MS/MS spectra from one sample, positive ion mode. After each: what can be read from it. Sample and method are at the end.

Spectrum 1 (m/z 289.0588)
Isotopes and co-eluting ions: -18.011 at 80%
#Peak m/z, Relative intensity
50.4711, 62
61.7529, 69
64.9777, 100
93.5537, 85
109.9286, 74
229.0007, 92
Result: Tentative composition C11H14ClN2O5+. A better scan would help confirm this. Much of the strong signal is not assigned to this ion. Retention 82 s.

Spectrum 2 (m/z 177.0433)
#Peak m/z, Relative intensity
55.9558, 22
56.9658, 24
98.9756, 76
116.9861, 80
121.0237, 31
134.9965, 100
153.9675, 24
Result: Reads as calcium adduct ion (CaC5H13O4+). (p = 0.96) The spectrum may be mixed. Retention 84 s.

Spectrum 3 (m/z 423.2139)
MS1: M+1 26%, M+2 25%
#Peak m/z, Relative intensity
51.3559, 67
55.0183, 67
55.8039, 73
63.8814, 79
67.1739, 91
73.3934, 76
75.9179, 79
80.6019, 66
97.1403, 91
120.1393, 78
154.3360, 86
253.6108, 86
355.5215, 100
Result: Tentative composition C24H32NaO5+. Another ion of the same compound would help confirm this. Much of the strong signal is not assigned to this ion. Retention 84 s.

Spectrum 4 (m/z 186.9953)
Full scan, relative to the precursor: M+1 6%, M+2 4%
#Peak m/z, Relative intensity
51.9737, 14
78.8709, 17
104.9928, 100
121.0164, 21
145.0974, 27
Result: Tentative composition C10H4O2P+. Possibly formed in the source. Much of the strong signal is not assigned to this ion. Retention 85 s.

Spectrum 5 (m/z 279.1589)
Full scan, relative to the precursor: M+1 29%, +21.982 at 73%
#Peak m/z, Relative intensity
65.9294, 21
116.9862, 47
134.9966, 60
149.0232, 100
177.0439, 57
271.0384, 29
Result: Tentative composition C16H23O4+. Much of the strong signal is not assigned to this ion. Retention 85 s.

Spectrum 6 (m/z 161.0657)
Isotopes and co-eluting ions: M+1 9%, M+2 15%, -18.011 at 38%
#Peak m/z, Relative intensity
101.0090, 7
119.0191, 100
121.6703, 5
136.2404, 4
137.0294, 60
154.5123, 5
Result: Reads as magnesium adduct ion (MgC5H13O4+). (p = 0.81). Retention 86 s.

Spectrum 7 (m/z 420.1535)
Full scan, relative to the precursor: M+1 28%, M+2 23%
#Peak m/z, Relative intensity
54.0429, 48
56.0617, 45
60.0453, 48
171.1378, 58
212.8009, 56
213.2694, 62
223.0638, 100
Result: Tentative composition C21H23N3NaO5+. Retention 87 s.

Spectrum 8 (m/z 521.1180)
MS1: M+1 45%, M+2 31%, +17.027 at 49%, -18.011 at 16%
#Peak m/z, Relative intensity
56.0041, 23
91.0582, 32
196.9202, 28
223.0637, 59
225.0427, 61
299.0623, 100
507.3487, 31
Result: Likely siloxane background ion. (p = 0.95). Retention 87 s.

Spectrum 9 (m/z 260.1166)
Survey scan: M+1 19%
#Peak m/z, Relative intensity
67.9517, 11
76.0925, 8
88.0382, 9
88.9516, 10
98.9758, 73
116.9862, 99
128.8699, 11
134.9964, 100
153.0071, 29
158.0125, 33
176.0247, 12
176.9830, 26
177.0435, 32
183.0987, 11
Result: Reads as calcium adduct ion (CaC10H22NO4+). (p = 0.93). Retention 88 s.

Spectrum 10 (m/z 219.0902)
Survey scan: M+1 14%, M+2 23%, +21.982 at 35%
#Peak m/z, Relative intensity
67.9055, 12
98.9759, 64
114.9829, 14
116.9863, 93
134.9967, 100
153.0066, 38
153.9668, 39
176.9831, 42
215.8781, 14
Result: Reads as calcium adduct ion (CaC8H19O4+). (p = 0.91). Retention 88 s.

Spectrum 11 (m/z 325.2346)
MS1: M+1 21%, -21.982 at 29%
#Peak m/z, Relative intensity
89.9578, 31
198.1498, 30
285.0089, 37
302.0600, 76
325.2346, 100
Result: Tentative composition C17H34NaO4+. Another ion of the same compound would help confirm this. Much of the strong signal is not assigned to this ion. Retention 88 s.

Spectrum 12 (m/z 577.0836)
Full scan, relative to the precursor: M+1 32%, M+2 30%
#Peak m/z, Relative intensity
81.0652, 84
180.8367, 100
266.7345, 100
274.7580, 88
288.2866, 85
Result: Likely inorganic or metal-containing ion. (p = 0.65). Retention 89 s.

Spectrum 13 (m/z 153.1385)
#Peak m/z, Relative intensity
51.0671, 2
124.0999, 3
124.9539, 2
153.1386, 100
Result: Composition C9H17N2+; not identified further. The spectrum may be mixed. Retention 89 s.

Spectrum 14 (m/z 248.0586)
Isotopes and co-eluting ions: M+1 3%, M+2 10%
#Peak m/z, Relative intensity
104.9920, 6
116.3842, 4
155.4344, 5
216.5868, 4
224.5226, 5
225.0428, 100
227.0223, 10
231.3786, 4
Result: Likely siloxane background ion. (p = 0.95). Retention 90 s.

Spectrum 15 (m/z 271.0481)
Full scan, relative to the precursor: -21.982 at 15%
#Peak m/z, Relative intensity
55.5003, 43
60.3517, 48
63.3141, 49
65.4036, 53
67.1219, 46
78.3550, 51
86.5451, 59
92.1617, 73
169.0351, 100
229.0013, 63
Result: Tentative composition C11H12ClN2O4+. Another ion of the same compound would help confirm this. Much of the strong signal is not assigned to this ion. Retention 90 s.

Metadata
Species: Homo sapiens
MS platform: Thermo Scientific Q Exactive Orbitrap
Study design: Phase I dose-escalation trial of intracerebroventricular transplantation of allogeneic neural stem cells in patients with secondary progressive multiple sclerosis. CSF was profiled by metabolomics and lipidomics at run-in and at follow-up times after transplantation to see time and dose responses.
Sample: material: cerebrospinal fluid; method: lipidomics positive mode; treatment: intracerebroventricular transplantation of allogeneic neural stem cells; time: 12 months after transplantation; clinical group: secondary progressive multiple sclerosis
Data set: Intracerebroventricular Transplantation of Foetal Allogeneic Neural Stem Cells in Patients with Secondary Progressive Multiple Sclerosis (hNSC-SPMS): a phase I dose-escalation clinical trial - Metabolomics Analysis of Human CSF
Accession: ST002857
